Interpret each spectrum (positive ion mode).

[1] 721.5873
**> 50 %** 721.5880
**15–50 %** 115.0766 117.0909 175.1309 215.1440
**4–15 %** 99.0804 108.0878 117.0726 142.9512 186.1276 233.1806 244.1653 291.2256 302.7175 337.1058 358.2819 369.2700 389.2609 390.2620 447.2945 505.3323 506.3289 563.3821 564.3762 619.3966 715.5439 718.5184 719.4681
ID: Fragments with one fitting formula: 117.0909 C6H13O2+, 99.0804 C6H11O+. No confident formula. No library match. RT = 494 s

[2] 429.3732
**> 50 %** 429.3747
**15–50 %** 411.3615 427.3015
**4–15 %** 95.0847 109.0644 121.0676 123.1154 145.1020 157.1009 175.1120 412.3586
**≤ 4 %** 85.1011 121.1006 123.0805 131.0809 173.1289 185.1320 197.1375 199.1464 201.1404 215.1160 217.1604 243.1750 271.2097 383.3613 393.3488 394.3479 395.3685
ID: Ion formula probably C29H49O2+. RT = 508 s

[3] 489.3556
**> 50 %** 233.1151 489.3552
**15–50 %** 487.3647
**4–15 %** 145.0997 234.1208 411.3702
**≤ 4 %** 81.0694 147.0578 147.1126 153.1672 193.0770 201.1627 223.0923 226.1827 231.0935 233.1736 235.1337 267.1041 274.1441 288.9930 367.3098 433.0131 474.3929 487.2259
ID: Ion formula probably C30H49O5+. A better scan would help confirm this. RT = 498 s

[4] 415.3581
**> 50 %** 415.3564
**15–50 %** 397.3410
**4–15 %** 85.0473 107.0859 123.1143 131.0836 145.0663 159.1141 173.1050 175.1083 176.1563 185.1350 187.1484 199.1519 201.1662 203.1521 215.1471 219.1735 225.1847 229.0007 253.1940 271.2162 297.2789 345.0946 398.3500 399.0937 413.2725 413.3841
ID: Ion formula probably C28H47O2+. A better scan would help confirm this. RT = 494 s

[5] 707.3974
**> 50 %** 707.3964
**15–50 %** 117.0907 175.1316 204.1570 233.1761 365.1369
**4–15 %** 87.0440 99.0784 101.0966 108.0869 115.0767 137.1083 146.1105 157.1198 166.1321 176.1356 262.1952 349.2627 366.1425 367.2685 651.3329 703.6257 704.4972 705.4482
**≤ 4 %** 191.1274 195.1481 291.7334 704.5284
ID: Precursor loses C4H8 to 651.3329. Fragments with one fitting formula: 101.0966 C6H13O+, 87.0440 C4H7O2+. No confident formula. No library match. RT = 493 s

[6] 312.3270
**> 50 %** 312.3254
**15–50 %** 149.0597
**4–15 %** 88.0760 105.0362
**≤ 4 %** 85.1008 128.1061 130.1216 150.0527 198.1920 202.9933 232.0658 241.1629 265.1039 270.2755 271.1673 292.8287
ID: Ion formula probably C20H42NO+. A better scan would help confirm this. RT = 497 s

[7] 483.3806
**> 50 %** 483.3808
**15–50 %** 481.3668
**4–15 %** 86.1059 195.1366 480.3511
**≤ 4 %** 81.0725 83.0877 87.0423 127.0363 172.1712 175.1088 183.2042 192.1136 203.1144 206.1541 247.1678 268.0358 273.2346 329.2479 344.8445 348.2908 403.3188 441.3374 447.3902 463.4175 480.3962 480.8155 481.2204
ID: Ion formula probably C32H51O3+. A better scan would help confirm this. RT = 494 s

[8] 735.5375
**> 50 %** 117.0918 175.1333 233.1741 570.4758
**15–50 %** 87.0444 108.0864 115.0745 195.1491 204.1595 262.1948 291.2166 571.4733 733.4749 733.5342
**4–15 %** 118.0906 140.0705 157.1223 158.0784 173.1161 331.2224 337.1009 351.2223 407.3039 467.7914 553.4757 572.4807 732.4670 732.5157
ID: Fragments with one fitting formula: 157.1223 C9H17O2+, 140.0705 C7H10NO2+, 87.0444 C4H7O2+. No confident formula. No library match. RT = 504 s

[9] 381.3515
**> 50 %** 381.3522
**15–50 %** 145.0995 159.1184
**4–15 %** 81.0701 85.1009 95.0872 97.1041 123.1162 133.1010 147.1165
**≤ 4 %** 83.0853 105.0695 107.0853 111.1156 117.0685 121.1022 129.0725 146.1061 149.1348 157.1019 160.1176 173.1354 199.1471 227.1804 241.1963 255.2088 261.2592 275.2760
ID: Ion formula C28H45+; adduct and structure open. A better scan would help confirm this. RT = 486 s

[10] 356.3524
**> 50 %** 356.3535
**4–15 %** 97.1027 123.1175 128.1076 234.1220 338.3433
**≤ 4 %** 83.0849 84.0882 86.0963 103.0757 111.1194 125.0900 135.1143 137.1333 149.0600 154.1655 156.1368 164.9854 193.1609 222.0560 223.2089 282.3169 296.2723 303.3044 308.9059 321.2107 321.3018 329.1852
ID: Ion formula probably C22H46NO2+. RT = 502 s

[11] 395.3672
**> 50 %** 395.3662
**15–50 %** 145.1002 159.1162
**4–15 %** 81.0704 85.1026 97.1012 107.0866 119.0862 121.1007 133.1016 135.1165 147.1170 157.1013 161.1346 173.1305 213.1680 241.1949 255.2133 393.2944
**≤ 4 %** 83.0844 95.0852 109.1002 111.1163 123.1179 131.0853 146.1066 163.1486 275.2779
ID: Ion formula probably C29H47+. Estimated probability 0.88. RT = 500 s.
Peak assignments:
  395.3662 C29H47+ precursor
  241.1949 C18H25+
  163.1486 C12H19+
  159.1162 C12H15+
  157.1013 C12H13+
  147.1170 C11H15+
  145.1002 C11H13+
  135.1165 C10H15+
  133.1016 C10H13+
  131.0853 C10H11+
  121.1007 C9H13+
  119.0862 C9H11+
  111.1163 C8H15+
  109.1002 C8H13+
  97.1012 C7H13+
  95.0852 C7H11+
  81.0704 C6H9+
Ranked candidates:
  0.19 Ikshusterol, CCC(CCC(C)C1CCC2C3C(O)C=C4CC(O)CCC4(C)C3CCC12C)C(C)C as [M+H-2H2O]+
  0.04 Stigmast-4-ene-3,6-diol, CCC(CCC(C)C1CCC2C3CC(O)C4=CC(O)CCC4(C)C3CCC12C)C(C)C as [M+H-2H2O]+
  0.04 CCC(CCC(C)C1CCC2C3C=CC4=CC=CCC4(C)C3CCC12C)C(C)C as [M+H]+
  0.73 something else

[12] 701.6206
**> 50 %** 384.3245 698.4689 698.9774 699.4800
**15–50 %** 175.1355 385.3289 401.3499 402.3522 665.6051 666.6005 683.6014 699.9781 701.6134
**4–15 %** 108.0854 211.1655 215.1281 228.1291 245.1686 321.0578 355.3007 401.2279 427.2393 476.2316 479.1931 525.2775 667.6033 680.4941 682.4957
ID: Ion formula C44H81N2O4+; adduct and structure open. A better scan would help confirm this. RT = 489 s

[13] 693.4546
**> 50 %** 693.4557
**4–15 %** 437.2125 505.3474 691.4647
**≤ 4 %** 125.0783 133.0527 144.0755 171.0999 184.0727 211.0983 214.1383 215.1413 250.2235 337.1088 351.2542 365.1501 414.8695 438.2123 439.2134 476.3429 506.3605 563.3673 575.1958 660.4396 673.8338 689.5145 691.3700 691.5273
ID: Ion formula C37H66NaO10+; adduct and structure open. A better scan would help confirm this. RT = 487 s

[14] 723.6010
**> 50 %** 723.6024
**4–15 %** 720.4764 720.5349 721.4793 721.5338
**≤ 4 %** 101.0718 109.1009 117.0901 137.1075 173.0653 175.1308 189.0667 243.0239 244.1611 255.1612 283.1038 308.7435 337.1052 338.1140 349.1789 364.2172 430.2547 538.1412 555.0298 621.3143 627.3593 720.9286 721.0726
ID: Ion formula probably C44H80N2NaO4+. Another ion of the same compound would help confirm this. RT = 488 s

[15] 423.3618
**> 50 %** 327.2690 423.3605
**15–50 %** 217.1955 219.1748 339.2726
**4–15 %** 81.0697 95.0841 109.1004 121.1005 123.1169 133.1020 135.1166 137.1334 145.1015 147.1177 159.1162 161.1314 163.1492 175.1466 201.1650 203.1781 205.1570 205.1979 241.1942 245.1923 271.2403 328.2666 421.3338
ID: C30H47O+; most likely C30H46O as [M+H]+. No structure assigned. Estimated probability 0.83. RT = 500 s.
Peak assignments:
  423.3605 C30H47O+ precursor
  327.2690 C23H35O+ (loss of C7H12)
  241.1942 C18H25+
  219.1748 C15H23O+
  217.1955 C16H25+
  161.1314 C12H17+
  159.1162 C12H15+
  145.1015 C11H13+
  135.1166 C10H15+
  133.1020 C10H13+
  123.1169 C9H15+
  121.1005 C9H13+
  109.1004 C8H13+
  81.0697 C6H9+

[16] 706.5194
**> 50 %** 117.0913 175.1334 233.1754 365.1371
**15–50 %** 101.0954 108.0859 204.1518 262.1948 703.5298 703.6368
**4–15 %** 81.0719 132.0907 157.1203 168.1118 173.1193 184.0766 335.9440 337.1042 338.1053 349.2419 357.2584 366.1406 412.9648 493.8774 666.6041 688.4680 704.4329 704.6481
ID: Fragments with one fitting formula: 117.0913 C6H13O2+. No confident formula. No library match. RT = 490 s

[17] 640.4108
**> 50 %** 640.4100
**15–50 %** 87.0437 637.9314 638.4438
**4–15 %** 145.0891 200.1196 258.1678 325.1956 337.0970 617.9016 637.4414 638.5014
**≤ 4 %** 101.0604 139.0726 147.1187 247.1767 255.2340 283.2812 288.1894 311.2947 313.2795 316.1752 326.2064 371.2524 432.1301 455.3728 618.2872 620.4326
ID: Fragments with one fitting formula: 101.0604 C5H9O2+, 87.0437 C4H7O2+. No confident formula. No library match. RT = 489 s

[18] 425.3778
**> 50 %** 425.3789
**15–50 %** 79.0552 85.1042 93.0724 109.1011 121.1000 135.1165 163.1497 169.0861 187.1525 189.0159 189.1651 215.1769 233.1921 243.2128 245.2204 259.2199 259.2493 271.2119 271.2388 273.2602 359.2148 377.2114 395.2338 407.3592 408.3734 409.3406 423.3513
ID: Ion formula probably C30H49O+. RT = 487 s

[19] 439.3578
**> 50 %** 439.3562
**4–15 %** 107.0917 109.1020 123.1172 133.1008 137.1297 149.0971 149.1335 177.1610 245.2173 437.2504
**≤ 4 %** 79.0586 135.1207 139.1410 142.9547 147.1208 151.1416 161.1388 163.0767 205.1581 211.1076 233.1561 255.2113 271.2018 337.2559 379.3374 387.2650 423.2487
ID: Ion formula probably C30H47O2+. RT = 493 s

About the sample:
Organism: Homo sapiens
Mass spectrometer: maXis
Sample: material: feces
Study: Danone fermentation study
Keywords: fecal, fermentation, fermented foods
